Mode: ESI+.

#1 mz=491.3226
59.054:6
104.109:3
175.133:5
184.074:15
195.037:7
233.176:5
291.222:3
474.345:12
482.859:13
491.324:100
Unassigned. Retention time: 1.2 min.

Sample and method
Sample origin: Homo sapiens
Material: white subcutaneous adipose tissue
Method: QTOF positive mode
Dataset: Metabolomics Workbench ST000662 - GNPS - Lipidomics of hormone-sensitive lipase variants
Keywords: Metabolomics Workbench, ST000662, MS analysis
